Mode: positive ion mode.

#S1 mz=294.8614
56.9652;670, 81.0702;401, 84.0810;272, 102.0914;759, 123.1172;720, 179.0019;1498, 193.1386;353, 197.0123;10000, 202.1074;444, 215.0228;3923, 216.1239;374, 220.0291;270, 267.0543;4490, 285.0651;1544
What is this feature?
No annotation. tR 3.4 min.

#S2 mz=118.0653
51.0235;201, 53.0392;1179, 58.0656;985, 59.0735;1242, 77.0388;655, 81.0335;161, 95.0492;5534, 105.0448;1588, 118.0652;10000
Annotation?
Ion formula probably C8H8N+. tR 3.4 min.

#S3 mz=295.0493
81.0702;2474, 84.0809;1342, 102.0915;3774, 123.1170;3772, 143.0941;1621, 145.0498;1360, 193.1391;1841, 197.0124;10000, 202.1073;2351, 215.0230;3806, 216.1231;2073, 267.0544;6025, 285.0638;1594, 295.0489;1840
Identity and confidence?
Likely metal adduct ion. This scan alone may not settle the call. tR 3.5 min.

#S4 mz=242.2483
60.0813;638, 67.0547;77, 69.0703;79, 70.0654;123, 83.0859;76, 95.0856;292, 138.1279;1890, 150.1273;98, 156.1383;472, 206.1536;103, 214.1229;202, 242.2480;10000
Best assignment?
Low-mass fragments fit 156.1383 C9H18NO+, 70.0654 C4H8N+, 60.0813 C3H10N+. Tentative formulas, best first: C15H32NO+, score 0.43. tR 3.6 min.

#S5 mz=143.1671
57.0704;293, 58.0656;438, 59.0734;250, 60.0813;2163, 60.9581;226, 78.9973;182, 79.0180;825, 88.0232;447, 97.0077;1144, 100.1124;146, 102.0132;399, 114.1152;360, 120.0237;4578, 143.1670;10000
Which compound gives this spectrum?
No annotation. tR 3.7 min.

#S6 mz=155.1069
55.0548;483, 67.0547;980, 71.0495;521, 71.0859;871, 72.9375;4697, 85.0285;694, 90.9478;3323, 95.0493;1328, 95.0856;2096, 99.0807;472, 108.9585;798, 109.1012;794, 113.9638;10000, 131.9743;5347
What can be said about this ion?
Ion C9H15O2+, likely [M+H]+ of C9H14O2; structure open. Some main peaks are unassigned, so the spectrum may be mixed. tR 4.0 min.

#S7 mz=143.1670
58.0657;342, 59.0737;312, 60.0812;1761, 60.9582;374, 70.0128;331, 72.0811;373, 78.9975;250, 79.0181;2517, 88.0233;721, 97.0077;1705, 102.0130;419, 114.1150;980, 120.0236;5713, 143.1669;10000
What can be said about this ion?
Low-mass fragments fit 72.0811 C4H10N+. tR 4.0 min.

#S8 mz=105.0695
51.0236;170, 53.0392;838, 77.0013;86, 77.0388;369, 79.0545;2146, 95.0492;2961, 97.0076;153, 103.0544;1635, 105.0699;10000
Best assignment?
Composition C8H9+; not identified further. tR 4.4 min.

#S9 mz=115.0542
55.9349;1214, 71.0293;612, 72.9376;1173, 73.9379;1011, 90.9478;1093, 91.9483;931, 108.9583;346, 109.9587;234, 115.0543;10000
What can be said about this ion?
Likely inorganic or metal-containing ion. This scan alone may not settle the call. tR 4.4 min.

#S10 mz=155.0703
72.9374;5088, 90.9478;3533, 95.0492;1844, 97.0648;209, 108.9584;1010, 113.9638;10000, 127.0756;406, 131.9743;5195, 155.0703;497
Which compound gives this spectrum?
Composition C8H11O3+; not identified further. Some main peaks are unassigned, so the spectrum may be mixed. tR 4.4 min.

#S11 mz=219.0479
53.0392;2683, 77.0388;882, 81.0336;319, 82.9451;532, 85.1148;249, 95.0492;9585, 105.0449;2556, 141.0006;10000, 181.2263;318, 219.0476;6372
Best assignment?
Likely Diphenylsulfone, O=S(=O)(c1ccccc1)c1ccccc1 (C12H10O2S, [M+H]+). tR 4.8 min.
Peaks: m/z 53.0392 C4H5+ | m/z 77.0388 C6H5+ phenyl | m/z 95.0492 C6H7O+ | m/z 141.0006 C6H5O2S+ (piece *S(=O)(=O)c1ccccc1) | m/z 219.0476 C12H11O2S+ precursor
Candidates for C12H10O2S [M+H]+, with the chance of each: Diphenylsulfone, O=S(=O)(c1ccccc1)c1ccccc1: 90% | not listed: 10%

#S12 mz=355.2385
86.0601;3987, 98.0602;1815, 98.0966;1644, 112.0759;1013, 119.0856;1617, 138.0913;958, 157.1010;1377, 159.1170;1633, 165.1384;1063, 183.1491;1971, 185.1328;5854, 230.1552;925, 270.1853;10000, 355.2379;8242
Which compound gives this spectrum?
Ion formula probably C22H31N2O2+. tR 4.8 min.
Peaks: m/z 86.0601 C4H8NO+ | m/z 98.0602 C5H8NO+ | m/z 98.0966 C6H12N+ | m/z 112.0759 C6H10NO+ | m/z 119.0856 C9H11+ | m/z 138.0913 C8H12NO+ | m/z 157.1010 C12H13+ | m/z 159.1170 C12H15+ | m/z 165.1384 C10H17N2+ | m/z 183.1491 C10H19N2O+ | m/z 185.1328 C14H17+ | m/z 270.1853 C18H24NO+ (C4H7NO lost) | m/z 355.2379 C22H31N2O2+ precursor

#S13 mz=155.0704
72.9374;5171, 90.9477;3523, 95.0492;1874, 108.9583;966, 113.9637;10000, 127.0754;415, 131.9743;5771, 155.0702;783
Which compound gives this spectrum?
Composition C8H11O3+; not identified further. Some main peaks are unassigned, so the spectrum may be mixed. tR 4.8 min.

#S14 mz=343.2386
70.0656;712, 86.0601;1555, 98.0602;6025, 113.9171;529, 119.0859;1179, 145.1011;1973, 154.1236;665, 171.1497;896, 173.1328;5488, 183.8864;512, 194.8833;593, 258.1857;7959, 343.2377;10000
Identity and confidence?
Tentative formulas, best first: C21H31N2O2+, score 0.63. If right, neutral C21H30N2O2, [M+H]+. Assuming C21H31N2O2+: peaks explained: 258.1857 C17H24NO+, 173.1328 C13H17+, 171.1497 C9H19N2O+, 154.1236 C9H16NO+, 145.1011 C11H13+, 119.0859 C9H11+, 98.0602 C5H8NO+, 86.0601 C4H8NO+, 70.0656 C4H8N+. tR 4.8 min.

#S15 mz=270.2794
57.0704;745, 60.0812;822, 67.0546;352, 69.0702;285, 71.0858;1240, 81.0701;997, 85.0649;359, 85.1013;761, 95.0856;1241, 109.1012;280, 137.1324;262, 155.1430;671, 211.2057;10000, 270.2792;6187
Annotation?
Tentatively trimethyl(5-oxotetradecyl)azanium, CCCCCCCCCC(=O)CCCC[N+](C)(C)C (C17H36NO, [M]+). tR 5.1 min.
Peaks: m/z 57.0704 C4H9+ | m/z 60.0812 C3H10N+ | m/z 71.0858 C5H11+ | m/z 81.0701 C6H9+ | m/z 85.1013 C6H13+ | m/z 95.0856 C7H11+ | m/z 155.1430 C10H19O+ | m/z 211.2057 C14H27O+ (C3H9N lost) | m/z 270.2792 C17H36NO+ precursor
Candidates for C17H36NO [M]+, with the chance of each: trimethyl(5-oxotetradecyl)azanium, CCCCCCCCCC(=O)CCCC[N+](C)(C)C: 55% | not listed: 45%

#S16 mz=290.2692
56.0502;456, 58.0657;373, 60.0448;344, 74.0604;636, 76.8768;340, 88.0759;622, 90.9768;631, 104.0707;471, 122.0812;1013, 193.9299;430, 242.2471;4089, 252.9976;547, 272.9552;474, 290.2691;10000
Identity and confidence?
Ion C16H36NO3+, likely [M+H]+ of C16H35NO3; structure open. tR 5.2 min.
Peaks: m/z 56.0502 C3H6N+ | m/z 58.0657 C3H8N+ | m/z 60.0448 C2H6NO+ | m/z 74.0604 C3H8NO+ | m/z 88.0759 C4H10NO+ | m/z 104.0707 C4H10NO2+ | m/z 122.0812 C4H12NO3+ | m/z 242.2471 C15H32NO+ (CH4O2 lost) | m/z 290.2691 C16H36NO3+ precursor
Candidates for C16H35NO3 [M+H]+, with the chance of each: N,N-bis(2-hydroxyethyl)dodecan-1-amine oxide, CCCCCCCCCCCC[N+]([O-])(CCO)CCO: 49% | not listed: 51%

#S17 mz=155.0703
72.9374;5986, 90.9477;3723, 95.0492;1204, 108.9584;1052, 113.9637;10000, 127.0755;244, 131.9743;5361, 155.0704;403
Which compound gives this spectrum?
Composition C8H11O3+; not identified further. Some main peaks are unassigned, so the spectrum may be mixed. tR 5.2 min.

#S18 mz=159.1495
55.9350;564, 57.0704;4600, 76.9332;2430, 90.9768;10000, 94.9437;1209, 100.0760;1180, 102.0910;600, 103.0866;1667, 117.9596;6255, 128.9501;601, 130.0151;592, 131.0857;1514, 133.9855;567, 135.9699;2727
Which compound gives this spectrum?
Composition C8H19N2O+; not identified further. Some main peaks are unassigned, so the spectrum may be mixed. tR 5.3 min.

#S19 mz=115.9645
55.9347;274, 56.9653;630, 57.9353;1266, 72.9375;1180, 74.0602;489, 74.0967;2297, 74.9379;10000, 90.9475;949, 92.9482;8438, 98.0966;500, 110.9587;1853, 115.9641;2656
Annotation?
Likely inorganic or metal-containing ion. tR 5.4 min.

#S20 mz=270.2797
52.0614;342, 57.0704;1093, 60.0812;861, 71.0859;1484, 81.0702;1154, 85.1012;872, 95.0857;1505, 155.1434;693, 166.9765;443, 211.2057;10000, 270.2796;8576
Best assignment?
Tentatively trimethyl(5-oxotetradecyl)azanium, CCCCCCCCCC(=O)CCCC[N+](C)(C)C (C17H36NO, [M]+). tR 5.5 min.
Peaks: m/z 57.0704 C4H9+ | m/z 60.0812 C3H10N+ | m/z 71.0859 C5H11+ | m/z 81.0702 C6H9+ | m/z 85.1012 C6H13+ | m/z 95.0857 C7H11+ | m/z 155.1434 C10H19O+ | m/z 211.2057 C14H27O+ (C3H9N lost) | m/z 270.2796 C17H36NO+ precursor
Candidates for C17H36NO [M]+, with the chance of each: trimethyl(5-oxotetradecyl)azanium, CCCCCCCCCC(=O)CCCC[N+](C)(C)C: 55% | not listed: 45%

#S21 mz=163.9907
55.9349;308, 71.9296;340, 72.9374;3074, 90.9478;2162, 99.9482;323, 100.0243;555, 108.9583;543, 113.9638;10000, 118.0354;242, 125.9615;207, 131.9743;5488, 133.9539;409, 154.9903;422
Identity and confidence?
Likely inorganic or metal-containing ion. tR 5.5 min.

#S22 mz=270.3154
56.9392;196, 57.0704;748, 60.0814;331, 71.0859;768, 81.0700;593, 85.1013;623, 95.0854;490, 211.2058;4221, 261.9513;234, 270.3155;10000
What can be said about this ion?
Ion formula probably C18H40N+. tR 5.5 min.

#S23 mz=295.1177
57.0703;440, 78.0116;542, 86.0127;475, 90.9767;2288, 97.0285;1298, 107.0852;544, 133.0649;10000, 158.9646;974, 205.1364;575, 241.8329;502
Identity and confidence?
Composition C15H19O6+; not identified further. This scan alone may not settle the call. tR 5.6 min.
Peaks: m/z 57.0703 C4H9+ | m/z 97.0285 C5H5O2+ | m/z 107.0852 C8H11+ | m/z 133.0649 C9H9O+

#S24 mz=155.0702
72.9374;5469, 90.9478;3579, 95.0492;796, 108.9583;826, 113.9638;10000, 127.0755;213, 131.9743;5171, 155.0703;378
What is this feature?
Composition C8H11O3+; not identified further. Some main peaks are unassigned, so the spectrum may be mixed. tR 5.7 min.

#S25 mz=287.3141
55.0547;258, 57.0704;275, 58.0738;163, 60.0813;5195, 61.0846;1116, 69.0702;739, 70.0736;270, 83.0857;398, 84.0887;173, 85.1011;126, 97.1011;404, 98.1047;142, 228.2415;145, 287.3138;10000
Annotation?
Low-mass fragments fit 83.0857 C6H11+, 69.0702 C5H9+, 60.0813 C3H10N+, 57.0704 C4H9+. tR 5.8 min.

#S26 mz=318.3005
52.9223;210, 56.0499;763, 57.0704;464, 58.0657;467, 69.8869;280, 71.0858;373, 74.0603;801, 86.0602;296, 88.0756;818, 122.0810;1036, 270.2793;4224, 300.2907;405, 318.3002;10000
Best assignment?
[M+H]+ of C18H39NO3; a weak lead is N,N-bis(2-hydroxyethyl)tetradecan-1-amine oxide, CCCCCCCCCCCCCC[N+]([O-])(CCO)CCO or something close to it. tR 5.8 min.
Peaks: m/z 56.0499 C3H6N+ | m/z 57.0704 C4H9+ | m/z 58.0657 C3H8N+ | m/z 71.0858 C5H11+ | m/z 74.0603 C3H8NO+ | m/z 86.0602 C4H8NO+ | m/z 88.0756 C4H10NO+ | m/z 122.0810 C4H12NO3+ | m/z 270.2793 C17H36NO+ (CH4O2 lost) | m/z 300.2907 C18H38NO2+ (H2O lost) | m/z 318.3002 C18H40NO3+ precursor
Candidates for C18H39NO3 [M+H]+, with the chance of each: N,N-bis(2-hydroxyethyl)tetradecan-1-amine oxide, CCCCCCCCCCCCCC[N+]([O-])(CCO)CCO: 68% | not listed: 32%

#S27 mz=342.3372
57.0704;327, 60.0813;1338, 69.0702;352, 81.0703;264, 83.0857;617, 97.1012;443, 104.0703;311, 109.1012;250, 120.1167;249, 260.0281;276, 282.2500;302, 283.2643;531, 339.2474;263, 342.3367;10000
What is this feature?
Ion formula probably C21H44NO2+. tR 5.9 min.
Peaks: m/z 57.0704 C4H9+ | m/z 60.0813 C3H10N+ | m/z 69.0702 C5H9+ | m/z 81.0703 C6H9+ | m/z 83.0857 C6H11+ | m/z 97.1012 C7H13+ | m/z 104.0703 C4H10NO2+ | m/z 109.1012 C8H13+ | m/z 283.2643 C18H35O2+ (C3H9N lost) | m/z 342.3367 C21H44NO2+ precursor
Candidates, with the chance of each: (1-ethoxy-1-oxohexadecan-2-yl)-trimethylazanium, CCCCCCCCCCCCCCC(C(=O)OCC)[N+](C)(C)C as [M]+: 10% | hexadecanoylcholine, CCCCCCCCCCCCCCCC(=O)OCC[N+](C)(C)C as [M]+: 9% | 12-hydroxy-N-propyloctadecanamide, CCCCCCC(O)CCCCCCCCCCC(=O)NCCC as [M+H]+: 3% | not listed: 78%

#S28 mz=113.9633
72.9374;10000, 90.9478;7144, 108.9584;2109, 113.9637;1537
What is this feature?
Probably not a sample metabolite as such: iron adduct ion, FeC2H4NO+. tR 5.9 min.

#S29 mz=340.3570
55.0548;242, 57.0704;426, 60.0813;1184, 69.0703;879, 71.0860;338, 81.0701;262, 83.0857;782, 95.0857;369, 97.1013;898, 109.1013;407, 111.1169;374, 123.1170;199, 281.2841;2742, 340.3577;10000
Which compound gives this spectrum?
Ion formula probably C22H46NO+. tR 5.9 min.
Peaks: m/z 55.0548 C4H7+ | m/z 57.0704 C4H9+ | m/z 60.0813 C3H10N+ | m/z 69.0703 C5H9+ | m/z 71.0860 C5H11+ | m/z 81.0701 C6H9+ | m/z 83.0857 C6H11+ | m/z 95.0857 C7H11+ | m/z 97.1013 C7H13+ | m/z 109.1013 C8H13+ | m/z 111.1169 C8H15+ | m/z 123.1170 C9H15+ | m/z 281.2841 C19H37O+ (C3H9N lost) | m/z 340.3577 C22H46NO+ precursor
Candidates for C22H45NO [M+H]+, with the chance of each: Docosanamide, CCCCCCCCCCCCCCCCCCCCCC(N)=O: 10% | not listed: 90%

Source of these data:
Source given for the study: environmental samples
Instrument: Q Exactive
Method: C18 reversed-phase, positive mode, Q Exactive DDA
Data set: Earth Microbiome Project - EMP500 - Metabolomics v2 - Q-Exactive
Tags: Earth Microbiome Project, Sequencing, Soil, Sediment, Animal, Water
